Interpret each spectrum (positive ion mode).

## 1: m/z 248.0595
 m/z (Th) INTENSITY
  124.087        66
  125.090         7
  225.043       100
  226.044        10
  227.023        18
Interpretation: Likely siloxane background ion. (p = 0.95). RT = 8.3 min

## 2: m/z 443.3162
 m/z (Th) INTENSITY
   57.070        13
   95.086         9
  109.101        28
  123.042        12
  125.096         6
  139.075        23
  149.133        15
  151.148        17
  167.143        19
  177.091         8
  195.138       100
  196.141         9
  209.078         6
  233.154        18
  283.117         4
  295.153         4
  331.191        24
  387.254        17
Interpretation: Neutral losses: C4H8 to 387.254. Candidate ion formulas, none certain: C28H43O4+, score 0.83. Assuming C28H43O4+: peaks explained: 387.254 C24H35O4+, 331.191 C20H27O4+, 233.154 C15H21O2+, 195.138 C12H19O2+, 177.091 C11H13O2+, 167.143 C11H19O+, 151.148 C11H19+, 149.133 C11H17+, 139.075 C8H11O2+, 125.096 C8H13O+, 109.101 C8H13+, 95.086 C7H11+, 57.070 C4H9+. RT = 8.8 min

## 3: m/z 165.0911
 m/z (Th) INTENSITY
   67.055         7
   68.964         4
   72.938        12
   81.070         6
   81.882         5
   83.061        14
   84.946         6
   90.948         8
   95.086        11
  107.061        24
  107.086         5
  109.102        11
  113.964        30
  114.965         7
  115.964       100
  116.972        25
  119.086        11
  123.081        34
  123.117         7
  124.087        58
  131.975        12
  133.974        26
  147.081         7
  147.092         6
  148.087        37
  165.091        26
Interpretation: C10H13O2+; most likely C10H12O2 as [M+H]+. No structure assigned. Much of the strong signal is not assigned to this ion. RT = 8.4 min

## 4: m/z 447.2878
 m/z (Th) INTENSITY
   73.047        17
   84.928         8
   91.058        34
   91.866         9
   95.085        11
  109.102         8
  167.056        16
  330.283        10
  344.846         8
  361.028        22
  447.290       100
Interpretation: By mass alone: 109.102 C8H13+, 95.085 C7H11+. RT = 8.8 min

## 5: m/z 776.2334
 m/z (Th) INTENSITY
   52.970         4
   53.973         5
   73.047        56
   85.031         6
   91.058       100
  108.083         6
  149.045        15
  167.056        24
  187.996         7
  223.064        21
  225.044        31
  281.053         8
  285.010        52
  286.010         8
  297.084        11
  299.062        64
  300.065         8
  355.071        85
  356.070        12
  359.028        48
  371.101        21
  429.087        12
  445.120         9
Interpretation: Likely siloxane background ion. (p = 0.95). RT = 9.5 min

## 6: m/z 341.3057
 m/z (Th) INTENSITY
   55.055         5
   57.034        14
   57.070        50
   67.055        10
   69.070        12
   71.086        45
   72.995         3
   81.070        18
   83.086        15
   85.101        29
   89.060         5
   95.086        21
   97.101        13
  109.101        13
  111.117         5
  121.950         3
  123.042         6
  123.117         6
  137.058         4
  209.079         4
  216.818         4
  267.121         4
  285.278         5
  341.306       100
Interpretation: Likely the lipid MG 18:0 (C21H42O4, [M+H-H2O]+). (p = 0.81). RT = 8.5 min.
Annotated peaks: m/z 55.055 C4H7+; m/z 57.034 C3H5O+; m/z 57.070 C4H9+; m/z 67.055 C5H7+; m/z 69.070 C5H9+; m/z 71.086 C5H11+; m/z 81.070 C6H9+; m/z 83.086 C6H11+; m/z 85.101 C6H13+; m/z 95.086 C7H11+; m/z 97.101 C7H13+; m/z 109.101 C8H13+; m/z 111.117 C8H15+; m/z 123.117 C9H15+; m/z 285.278 C18H37O2+ (C3H4O lost); m/z 341.306 C21H41O3+ (precursor)

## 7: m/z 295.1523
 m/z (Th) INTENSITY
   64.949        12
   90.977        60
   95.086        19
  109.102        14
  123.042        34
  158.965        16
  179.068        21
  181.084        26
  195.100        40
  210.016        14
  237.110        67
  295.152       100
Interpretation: Best ion formula, uncertain: C14H24NaO5+. (p = 0.58). RT = 8.4 min.
Annotated peaks: m/z 95.086 C7H11+; m/z 109.102 C8H13+; m/z 123.042 C5H8NaO2+; m/z 179.068 C8H12NaO3+; m/z 181.084 C8H14NaO3+; m/z 195.100 C9H16NaO3+; m/z 237.110 C11H18NaO4+ (C3H6O lost); m/z 295.152 C14H24NaO5+ (precursor)

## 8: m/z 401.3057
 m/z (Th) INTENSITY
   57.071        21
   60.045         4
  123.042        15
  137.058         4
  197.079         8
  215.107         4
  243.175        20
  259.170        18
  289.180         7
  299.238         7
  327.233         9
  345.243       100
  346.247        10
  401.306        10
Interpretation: C26H41O3+; most likely C26H40O3 as [M+H]+. No structure assigned. (p = 0.85). RT = 8.5 min.
Annotated peaks: m/z 57.071 C4H9+; m/z 215.107 C14H15O2+; m/z 243.175 C17H23O+; m/z 259.170 C17H23O2+; m/z 289.180 C18H25O3+; m/z 299.238 C21H31O+; m/z 327.233 C22H31O2+ (C4H10O lost); m/z 345.243 C22H33O3+ (C4H8 lost); m/z 401.306 C26H41O3+ (precursor)

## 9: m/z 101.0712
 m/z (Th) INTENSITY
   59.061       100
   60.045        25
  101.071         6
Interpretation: C4H9N2O+; most likely C4H8N2O as [M+H]+. No structure assigned. (p = 0.80). RT = 8.9 min.
Annotated peaks: m/z 59.061 C2H7N2+ (C2H2O lost); m/z 60.045 C2H6NO+ (C2H3N lost); m/z 101.071 C4H9N2O+ (precursor)
Ranked candidates for C4H8N2O [M+H]+: N-(1-aminoethenyl)acetamide, C=C(N)NC(C)=O 0.19; N-(methyliminomethyl)acetamide, CN=CNC(C)=O 0.07; none of these 0.74

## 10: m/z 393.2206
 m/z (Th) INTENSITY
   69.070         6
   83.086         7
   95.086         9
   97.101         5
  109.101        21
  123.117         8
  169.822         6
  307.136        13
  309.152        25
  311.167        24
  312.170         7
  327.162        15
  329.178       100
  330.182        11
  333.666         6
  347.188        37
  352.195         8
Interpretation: By mass alone: 123.117 C9H15+, 109.101 C8H13+, 97.101 C7H13+, 95.086 C7H11+, 83.086 C6H11+, 69.070 C5H9+. RT = 8.3 min

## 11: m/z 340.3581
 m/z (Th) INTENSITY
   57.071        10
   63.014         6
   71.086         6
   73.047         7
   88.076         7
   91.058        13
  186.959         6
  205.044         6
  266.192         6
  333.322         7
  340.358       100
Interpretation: Best ion formula, uncertain: C22H46NO+. This spectrum alone may not be enough to confirm it. RT = 9.6 min

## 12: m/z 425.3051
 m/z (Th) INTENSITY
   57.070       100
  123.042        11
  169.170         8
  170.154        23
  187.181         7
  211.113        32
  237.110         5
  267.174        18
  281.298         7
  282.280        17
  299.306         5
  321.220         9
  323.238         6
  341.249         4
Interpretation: By mass alone: 170.154 C10H20NO+, 169.170 C10H21N2+. RT = 8.8 min

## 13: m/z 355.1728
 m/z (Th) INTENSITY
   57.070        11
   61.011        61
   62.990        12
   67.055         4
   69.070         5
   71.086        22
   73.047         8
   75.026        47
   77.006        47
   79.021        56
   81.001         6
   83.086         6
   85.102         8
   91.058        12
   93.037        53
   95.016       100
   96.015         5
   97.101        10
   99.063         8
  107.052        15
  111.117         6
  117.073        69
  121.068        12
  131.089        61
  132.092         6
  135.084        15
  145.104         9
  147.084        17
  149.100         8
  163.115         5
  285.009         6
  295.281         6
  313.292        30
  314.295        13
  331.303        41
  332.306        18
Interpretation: By mass alone: 111.117 C8H15+, 97.101 C7H13+, 85.102 C6H13+, 83.086 C6H11+, 71.086 C5H11+, 69.070 C5H9+, 57.070 C4H9+. RT = 8.8 min

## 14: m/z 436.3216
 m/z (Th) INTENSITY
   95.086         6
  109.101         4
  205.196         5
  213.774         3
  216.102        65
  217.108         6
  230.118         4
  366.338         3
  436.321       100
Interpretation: Candidate ion formulas, none certain: C29H42NO2+, score 0.79. If right, neutral C29H41NO2, [M+H]+. Assuming C29H42NO2+: fragment formulas: 230.118 C14H16NO2+, 216.102 C13H14NO2+, 205.196 C15H25+, 109.101 C8H13+, 95.086 C7H11+. RT = 8.6 min

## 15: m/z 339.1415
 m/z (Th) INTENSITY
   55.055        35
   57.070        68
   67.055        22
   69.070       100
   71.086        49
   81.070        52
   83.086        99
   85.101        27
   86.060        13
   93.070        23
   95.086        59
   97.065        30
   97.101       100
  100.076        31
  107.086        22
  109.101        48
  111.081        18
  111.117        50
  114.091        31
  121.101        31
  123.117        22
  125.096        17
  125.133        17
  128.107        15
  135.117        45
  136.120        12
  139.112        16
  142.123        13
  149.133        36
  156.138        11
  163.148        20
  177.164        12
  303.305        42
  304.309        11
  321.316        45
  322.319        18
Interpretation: By mass alone: 156.138 C9H18NO+, 149.133 C11H17+, 142.123 C8H16NO+, 139.112 C9H15O+, 135.117 C10H15+, 128.107 C7H14NO+, 125.133 C9H17+, 125.096 C8H13O+, 123.117 C9H15+, 121.101 C9H13+, 114.091 C6H12NO+, 111.117 C8H15+, 111.081 C7H11O+, 109.101 C8H13+, 107.086 C8H11+, 100.076 C5H10NO+, 97.101 C7H13+, 97.065 C6H9O+, 95.086 C7H11+, 93.070 C7H9+, 86.060 C4H8NO+, 85.101 C6H13+, 83.086 C6H11+, 81.070 C6H9+, 71.086 C5H11+, 69.070 C5H9+, 67.055 C5H7+. RT = 9.2 min

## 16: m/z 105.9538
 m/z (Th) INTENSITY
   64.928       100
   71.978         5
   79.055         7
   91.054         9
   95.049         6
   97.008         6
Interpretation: Likely inorganic or metal-containing ion. (p = 0.80). RT = 8.6 min

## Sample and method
MS platform: Q Exactive
Sample metadata: run type: blank; method: C18 RP, positive, Q Exactive
Title: Pseudomonas psychrophila strain JB418 W and M
Tags: bacteria, cheese culture
